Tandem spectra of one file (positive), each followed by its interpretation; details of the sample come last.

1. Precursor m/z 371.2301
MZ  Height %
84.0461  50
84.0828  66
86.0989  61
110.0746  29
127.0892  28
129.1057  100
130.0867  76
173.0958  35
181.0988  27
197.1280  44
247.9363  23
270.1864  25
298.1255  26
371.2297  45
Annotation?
Ion formula probably C17H31N4O5+. RT = 91 s

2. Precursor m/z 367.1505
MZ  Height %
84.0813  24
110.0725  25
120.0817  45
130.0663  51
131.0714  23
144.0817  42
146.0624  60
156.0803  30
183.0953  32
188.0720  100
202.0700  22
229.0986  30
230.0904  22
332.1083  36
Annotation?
The ion is C17H23N2O7+. RT = 109 s

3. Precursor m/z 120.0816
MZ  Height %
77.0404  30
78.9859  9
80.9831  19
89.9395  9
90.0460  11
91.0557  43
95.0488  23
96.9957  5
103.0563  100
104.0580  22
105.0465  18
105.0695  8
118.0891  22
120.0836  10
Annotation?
The ion is C8H10N+. This scan alone may not settle the call. RT = 107 s

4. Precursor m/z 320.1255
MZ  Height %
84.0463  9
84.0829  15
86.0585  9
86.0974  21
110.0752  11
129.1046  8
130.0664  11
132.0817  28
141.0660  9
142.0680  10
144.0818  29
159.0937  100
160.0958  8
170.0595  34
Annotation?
The ion is C15H18N3O5+. This scan alone may not settle the call. Some main peaks are unassigned, so the spectrum may be mixed. RT = 98 s

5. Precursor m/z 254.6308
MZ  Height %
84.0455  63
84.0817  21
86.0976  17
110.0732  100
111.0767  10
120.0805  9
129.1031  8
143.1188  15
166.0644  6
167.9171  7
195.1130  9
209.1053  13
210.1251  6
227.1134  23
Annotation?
No formula scored well. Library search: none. RT = 91 s

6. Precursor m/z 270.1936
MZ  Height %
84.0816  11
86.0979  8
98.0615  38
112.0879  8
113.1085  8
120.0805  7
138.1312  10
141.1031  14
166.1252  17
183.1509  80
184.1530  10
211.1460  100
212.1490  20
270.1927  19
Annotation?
The ion is C12H24N5O2+. This scan alone may not settle the call. RT = 103 s

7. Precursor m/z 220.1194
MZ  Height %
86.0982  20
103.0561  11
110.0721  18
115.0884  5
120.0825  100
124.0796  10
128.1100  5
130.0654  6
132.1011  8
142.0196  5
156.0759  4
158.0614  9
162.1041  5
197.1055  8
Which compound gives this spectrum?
The ion is C9H18NO5+. This scan alone may not settle the call. Some main peaks are unassigned, so the spectrum may be mixed. RT = 82 s

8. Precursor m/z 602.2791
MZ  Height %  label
86.0625  29
86.0977  18
127.0478  16
147.0784  23  C8H9N3+•
171.0776  59
188.1014  23
189.0850  18
203.1029  18
256.1676  25
284.1613  54
285.1598  17  C17H21N2O2+
343.1203  26  C8H19N6O9+
430.2298  100
456.2203  24  C18H30N7O7+
Best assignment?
Likely formula C24H39N7O11 ([M+H]+, ion C24H40N7O11+). Class: Carboxylic acids and derivatives. This scan alone may not settle the call. RT = 93 s

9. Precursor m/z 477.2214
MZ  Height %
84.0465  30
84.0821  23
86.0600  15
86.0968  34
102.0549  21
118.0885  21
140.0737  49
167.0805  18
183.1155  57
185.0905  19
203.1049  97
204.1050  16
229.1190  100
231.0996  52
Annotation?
Likely magnesium adduct ion: MgC15H39N3O10S+. RT = 86 s

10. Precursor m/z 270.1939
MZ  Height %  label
84.0806  13  C5H10N+
86.0971  14  C5H12N+
96.0823  7
98.0607  32  C5H8NO+
110.0725  9
120.0809  6  C8H10N+
138.1280  9  C9H16N+
141.1041  7
166.1233  13  C10H16NO+
183.1499  63  C10H19N2O+
211.1451  100  C11H19N2O2+
212.1490  13
253.1686  11
270.1940  30  C12H24N5O2+ (precursor)
What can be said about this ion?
Tentatively cyclo(L-Leu-Arg), CC(C)CC1NC(=O)C(CCCNC(=N)N)NC1=O or a related isomer (C12H23N5O2, [M+H]+). RT = 102 s.
Structure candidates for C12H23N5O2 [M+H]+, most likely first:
cyclo(L-Leu-Arg), CC(C)CC1NC(=O)C(CCCNC(=N)N)NC1=O 44%
CCC(C)C1NC(=O)C(CCCNC(=N)N)NC1=O (in silico) 7%
none of these 49%

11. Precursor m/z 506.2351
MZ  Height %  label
84.0470  30
116.0715  58  C5H10NO2+
180.0671  60  C12H8N2+•
182.1234  31
198.1144  30  C13H14N2+•
216.1239  76  C10H18NO4+
225.1253  68  C14H15N3+•
227.1033  32  C10H15N2O4+
246.1008  40  C13H14N2O3+•
279.1346  100  C14H19N2O4+
281.1489  37  C14H21N2O4+
307.1296  65
309.1500  46  C20H21O3+
422.1943  62  C20H28N3O7+
Annotation?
Likely formula C21H35N3O11 ([M+H]+, ion C21H36N3O11+). RT = 83 s.
Structure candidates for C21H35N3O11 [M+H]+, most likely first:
CC(C)C(NCC(=O)C(O)C(O)C(O)CO)C(=O)NC(CCC(=O)O)C(=O)N1CCCC1C(=O)O (in silico) 13%
none of these 87%

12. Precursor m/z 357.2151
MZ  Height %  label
86.0978  87
127.0901  21
129.1022  100  C6H13N2O+
130.0514  33
147.0759  61  C5H11N2O3+
148.0622  34  C8H8N2O+•
156.0782  34
183.1528  31
189.0885  55
240.1417  22
244.1280  73  C10H18N3O4+
247.1339  22
266.1131  21
357.2142  29  C16H29N4O5+ (precursor)
Identity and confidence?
Likely formula C16H28N4O5 ([M+H]+, ion C16H29N4O5+). This scan alone may not settle the call. RT = 90 s.
Structure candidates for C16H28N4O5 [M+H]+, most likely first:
Ile-Pro-Gln, CCC(C)C(N)C(=O)N1CCCC1C(=O)NC(CCC(N)=O)C(=O)O 28%
Leu-Pro-Gln, CC(C)CC(N)C(=O)N1CCCC1C(=O)NC(CCC(N)=O)C(=O)O 14%
none of these 58%

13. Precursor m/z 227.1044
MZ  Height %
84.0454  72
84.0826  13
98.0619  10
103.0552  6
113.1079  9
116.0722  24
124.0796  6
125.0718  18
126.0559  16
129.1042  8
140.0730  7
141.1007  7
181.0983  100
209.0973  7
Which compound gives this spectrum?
Losses from the precursor: CH2O2 to 181.0983, C5H7NO3 to 98.0619. Low-mass fragments fit 125.0718 C6H9N2O+, 113.1079 C6H13N2+. No formula scored well. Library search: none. RT = 84 s

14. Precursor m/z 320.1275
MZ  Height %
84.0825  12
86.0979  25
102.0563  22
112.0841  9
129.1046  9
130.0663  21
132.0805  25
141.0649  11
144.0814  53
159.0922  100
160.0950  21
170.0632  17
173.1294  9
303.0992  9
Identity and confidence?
Low-mass fragments fit 144.0814 C10H10N+, 141.0649 C6H9N2O2+, 132.0805 C9H10N+. No formula scored well. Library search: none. RT = 102 s

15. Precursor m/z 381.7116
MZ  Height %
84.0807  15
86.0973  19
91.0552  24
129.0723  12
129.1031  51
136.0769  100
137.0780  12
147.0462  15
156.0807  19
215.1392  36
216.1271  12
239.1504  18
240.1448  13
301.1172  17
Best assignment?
Low-mass fragments fit 156.0807 C11H10N+, 129.1031 C6H13N2O+, 91.0552 C7H7+, 86.0973 C5H12N+, 84.0807 C5H10N+. No formula scored well. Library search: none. RT = 94 s

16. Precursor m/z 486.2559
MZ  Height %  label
84.0451  15  C4H6NO+
86.0969  43  C5H12N+
102.0560  14
130.0535  21  C8H6N2+•
131.1184  23  C6H15N2O+
141.1028  14  C7H13N2O+
187.1105  53  C11H13N3+•
195.0794  16
225.1281  16  C16H17O+
225.1790  14
226.1209  14
245.1147  100  C13H15N3O2+•
246.1230  15  C13H16N3O2+
315.0746  16
What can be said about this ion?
Ion formula probably C21H36N5O8+. This scan alone may not settle the call. RT = 97 s

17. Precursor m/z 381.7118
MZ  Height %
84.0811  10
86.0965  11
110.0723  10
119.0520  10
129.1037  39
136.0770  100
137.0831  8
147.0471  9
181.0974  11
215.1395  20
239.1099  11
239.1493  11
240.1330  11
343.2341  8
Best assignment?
Low-mass fragments fit 86.0965 C5H12N+, 84.0811 C5H10N+. No formula scored well. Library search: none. RT = 99 s

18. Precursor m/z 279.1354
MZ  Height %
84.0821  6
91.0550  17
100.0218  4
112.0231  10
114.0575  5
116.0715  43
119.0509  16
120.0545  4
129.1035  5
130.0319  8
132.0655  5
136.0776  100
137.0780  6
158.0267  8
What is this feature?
Ion formula probably C14H19N2O4+. This scan alone may not settle the call. Some main peaks are unassigned, so the spectrum may be mixed. RT = 94 s

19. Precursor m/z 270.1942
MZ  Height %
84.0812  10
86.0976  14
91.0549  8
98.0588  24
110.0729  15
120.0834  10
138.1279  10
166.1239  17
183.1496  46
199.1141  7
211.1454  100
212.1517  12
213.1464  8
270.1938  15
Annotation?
Ion formula probably C12H24N5O2+. This scan alone may not settle the call. RT = 99 s

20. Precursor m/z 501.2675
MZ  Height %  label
86.0976  52
87.0560  22  C3H7N2O+
157.1354  47
183.1512  18
185.1283  27  C9H17N2O2+
203.1031  100
205.0984  22
216.1254  46
236.1405  22
241.0826  43
279.1387  42
282.1175  19  C10H20NO8+
283.0884  38  C7H15N4O8+
307.1301  28  C15H19N2O5+
What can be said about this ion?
Likely formula C21H36N6O8 ([M+H]+, ion C21H37N6O8+). Class: Polypeptides. This scan alone may not settle the call. RT = 88 s.
Structure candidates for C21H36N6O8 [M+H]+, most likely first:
CC(C)CC(NC(=O)C(C)N)C(=O)NC(CC(N)=O)C(=O)N1CCCC1C(=O)NC(CO)C(=O)O (in silico) 6%
CCC(C)C(NC(=O)C(C)N)C(=O)NC(CC(N)=O)C(=O)N1CCCC1C(=O)NC(CO)C(=O)O (in silico) 4%
none of these 90%

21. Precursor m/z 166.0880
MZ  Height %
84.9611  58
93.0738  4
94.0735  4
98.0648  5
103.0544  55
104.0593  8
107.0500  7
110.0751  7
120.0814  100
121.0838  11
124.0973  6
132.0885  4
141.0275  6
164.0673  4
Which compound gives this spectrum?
Losses from the precursor: CH2O2 to 120.0814. Low-mass fragments fit 120.0814 C8H10N+, 107.0500 C7H7O+, 103.0544 C8H7+. No formula scored well. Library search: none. RT = 106 s

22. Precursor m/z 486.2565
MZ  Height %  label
84.0825  15
86.0971  27  C5H12N+
110.0724  12
120.0845  9
131.1190  37
148.0592  9
187.1084  23  C8H15N2O3+
199.0727  9
217.0821  9  C8H13N2O5+
225.1286  10  C16H17O+
242.1498  11  C11H20N3O3+
245.1141  100  C10H17N2O5+
246.1178  12
364.6587  9
What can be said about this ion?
Ion formula probably C21H36N5O8+. This scan alone may not settle the call. RT = 98 s

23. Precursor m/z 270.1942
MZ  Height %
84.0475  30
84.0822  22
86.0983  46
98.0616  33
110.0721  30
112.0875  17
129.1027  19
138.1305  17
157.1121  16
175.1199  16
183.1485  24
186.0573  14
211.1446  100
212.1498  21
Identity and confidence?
Ion formula probably C12H24N5O2+. This scan alone may not settle the call. RT = 98 s

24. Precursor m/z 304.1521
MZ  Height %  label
84.0822  27
86.0617  13
86.0970  100  C5H12N+
110.0716  16  C5H8N3+
127.0498  34  C5H7N2O2+
129.1028  24  C6H13N2O+
132.1040  39
143.1192  35
145.0605  16  C5H9N2O3+
159.1139  45
175.1198  12
189.1235  23  C8H17N2O3+
227.1129  13
240.1354  17  C11H18N3O3+
Identity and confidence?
Ion formula probably C12H22N3O6+. This scan alone may not settle the call. RT = 109 s.
Structure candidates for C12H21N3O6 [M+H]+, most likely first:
Asp-Gly-Leu, CC(C)CC(NC(=O)CNC(=O)C(N)CC(=O)O)C(=O)O 5%
Gly-Asp-Ile, CCC(C)C(NC(=O)C(CC(=O)O)NC(=O)CN)C(=O)O 4%
Asp-Gly-Ile, CCC(C)C(NC(=O)CNC(=O)C(N)CC(=O)O)C(=O)O 4%
none of these 87%

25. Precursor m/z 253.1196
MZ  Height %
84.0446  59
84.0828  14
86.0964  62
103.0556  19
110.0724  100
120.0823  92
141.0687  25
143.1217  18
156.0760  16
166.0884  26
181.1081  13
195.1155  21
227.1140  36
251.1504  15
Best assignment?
The ion is C12H17N2O4+. This scan alone may not settle the call. RT = 97 s

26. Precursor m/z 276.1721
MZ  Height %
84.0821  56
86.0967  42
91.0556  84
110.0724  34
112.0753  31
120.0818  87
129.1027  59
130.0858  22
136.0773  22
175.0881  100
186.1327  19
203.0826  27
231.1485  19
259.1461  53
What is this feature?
Ion formula probably C15H22N3O2+. This scan alone may not settle the call. RT = 84 s

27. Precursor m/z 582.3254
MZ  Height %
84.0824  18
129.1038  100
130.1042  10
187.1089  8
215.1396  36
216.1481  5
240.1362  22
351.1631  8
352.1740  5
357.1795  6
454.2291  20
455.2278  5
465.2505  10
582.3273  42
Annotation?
Likely formula C26H43N7O8 ([M+H]+, ion C26H44N7O8+). RT = 109 s

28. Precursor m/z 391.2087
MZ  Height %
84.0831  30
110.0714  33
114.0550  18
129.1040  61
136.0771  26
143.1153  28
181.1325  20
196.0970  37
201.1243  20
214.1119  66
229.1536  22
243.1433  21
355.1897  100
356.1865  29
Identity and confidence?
Ion formula probably C17H31N2O8+. This scan alone may not settle the call. RT = 99 s

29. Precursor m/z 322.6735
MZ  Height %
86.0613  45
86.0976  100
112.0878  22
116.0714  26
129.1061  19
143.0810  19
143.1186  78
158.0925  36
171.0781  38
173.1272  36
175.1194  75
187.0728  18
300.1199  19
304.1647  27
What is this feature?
Low-mass fragments fit 116.0714 C5H10NO2+. No formula scored well. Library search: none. RT = 85 s

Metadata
Organism: Enterococcus faecium
Instrument: maXis
Medium: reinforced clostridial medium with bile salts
Strain: Enterococcus faecium 503
Extract: methanol
Time: 72 h anaerobic incubation
Method: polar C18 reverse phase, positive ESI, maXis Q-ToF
Material: bacterial culture
Data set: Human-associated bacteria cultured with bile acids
